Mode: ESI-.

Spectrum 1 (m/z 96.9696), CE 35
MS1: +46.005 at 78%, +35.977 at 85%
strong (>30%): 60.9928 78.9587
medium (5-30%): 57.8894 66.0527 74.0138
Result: Tentative composition CH2ClO3-. A better scan would help confirm this. (p = 0.83). Observed at 861 s.
Fragment ions: 60.9928 = CHO3- (HCl lost) | 78.9587 = CClO2- (H2O lost)

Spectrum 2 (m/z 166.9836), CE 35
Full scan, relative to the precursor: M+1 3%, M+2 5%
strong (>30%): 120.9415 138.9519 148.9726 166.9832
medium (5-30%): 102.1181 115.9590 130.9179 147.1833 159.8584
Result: Likely inorganic or metal-containing ion. A better scan would help confirm this. (p = 0.78). Observed at 862 s.

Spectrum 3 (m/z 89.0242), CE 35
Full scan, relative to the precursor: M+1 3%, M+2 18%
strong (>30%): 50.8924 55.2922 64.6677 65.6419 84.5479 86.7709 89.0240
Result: The ion is C3H5O3-. A better scan would help confirm this. Much of the strong signal is not assigned to this ion. Observed at 862 s.

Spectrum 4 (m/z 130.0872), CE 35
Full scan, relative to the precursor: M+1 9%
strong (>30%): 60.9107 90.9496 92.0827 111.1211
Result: Tentative composition C6H12NO2-. Much of the strong signal is not assigned to this ion. Observed at 862 s.

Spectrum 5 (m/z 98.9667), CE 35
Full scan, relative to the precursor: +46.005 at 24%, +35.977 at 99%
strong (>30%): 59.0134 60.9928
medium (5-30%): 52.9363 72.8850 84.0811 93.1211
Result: No formula scored well. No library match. Observed at 863 s.

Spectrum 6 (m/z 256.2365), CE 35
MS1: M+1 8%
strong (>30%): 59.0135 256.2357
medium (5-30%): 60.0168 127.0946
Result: The ion is C16H31O2-. The selected precursor is its M+1 isotope peak. (p = 0.96). Observed at 864 s.

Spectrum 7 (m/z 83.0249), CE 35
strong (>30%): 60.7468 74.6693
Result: Tentative composition C3H3N2O-. A better scan would help confirm this. Much of the strong signal is not assigned to this ion. Observed at 864 s.

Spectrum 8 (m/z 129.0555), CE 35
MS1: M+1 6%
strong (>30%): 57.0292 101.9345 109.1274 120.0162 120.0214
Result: The ion is C6H9O3-. A better scan would help confirm this. Much of the strong signal is not assigned to this ion. Observed at 865 s.

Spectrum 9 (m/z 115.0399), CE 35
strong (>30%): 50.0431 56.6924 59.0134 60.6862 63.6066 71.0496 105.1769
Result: Ion C5H7O3-, likely [M-H]- of C5H8O3; structure open. Much of the strong signal is not assigned to this ion. The spectrum may be mixed. Observed at 865 s.

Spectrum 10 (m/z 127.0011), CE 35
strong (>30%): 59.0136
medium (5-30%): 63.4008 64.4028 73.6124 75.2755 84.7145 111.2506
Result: The ion is C3H4NaO4-. This ion alone may not settle the call. Much of the strong signal is not assigned to this ion. Observed at 866 s.

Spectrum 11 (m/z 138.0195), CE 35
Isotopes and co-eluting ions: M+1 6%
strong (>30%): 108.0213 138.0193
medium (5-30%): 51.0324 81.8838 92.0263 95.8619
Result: Ion C6H4NO3-, likely [M-H]- of C6H5NO3; structure open. Observed at 866 s.

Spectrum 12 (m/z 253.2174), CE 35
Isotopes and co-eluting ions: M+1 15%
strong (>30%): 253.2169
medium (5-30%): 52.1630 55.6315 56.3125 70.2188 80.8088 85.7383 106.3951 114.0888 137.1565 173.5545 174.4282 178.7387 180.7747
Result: Tentative composition C16H29O2-. A better scan would help confirm this. Observed at 867 s.

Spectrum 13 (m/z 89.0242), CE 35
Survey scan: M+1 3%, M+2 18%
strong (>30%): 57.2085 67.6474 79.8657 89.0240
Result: The ion is C3H5O3-. A better scan would help confirm this. Much of the strong signal is not assigned to this ion. Observed at 867 s.

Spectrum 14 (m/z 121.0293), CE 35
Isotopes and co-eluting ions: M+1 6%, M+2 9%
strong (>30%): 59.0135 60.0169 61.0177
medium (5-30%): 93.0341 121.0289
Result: Ion C7H5O2-, likely [M-H]- of C7H6O2; structure open. Observed at 867 s.

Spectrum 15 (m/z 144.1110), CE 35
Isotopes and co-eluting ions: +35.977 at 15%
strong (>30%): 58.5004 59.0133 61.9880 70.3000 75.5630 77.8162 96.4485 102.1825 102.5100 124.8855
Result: Tentative composition C8H15O2-. The selected precursor is its M+1 isotope peak. Observed at 867 s.

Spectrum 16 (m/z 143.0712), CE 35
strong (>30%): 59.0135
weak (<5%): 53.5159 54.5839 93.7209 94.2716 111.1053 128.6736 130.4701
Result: Ion C7H11O3-, likely [M-H]- of C7H12O3; structure open. A better scan would help confirm this. (p = 0.80) The spectrum may be mixed. Observed at 868 s.
Fragment ions: 59.0135 = C2H3O2- (C5H8O lost)

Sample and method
Organism: Vibrio cholerae
Acquired on: Thermo Fusion Orbitrap
Strain: N16961 background
Method: hilic neg
Material: bacterial cells
Sample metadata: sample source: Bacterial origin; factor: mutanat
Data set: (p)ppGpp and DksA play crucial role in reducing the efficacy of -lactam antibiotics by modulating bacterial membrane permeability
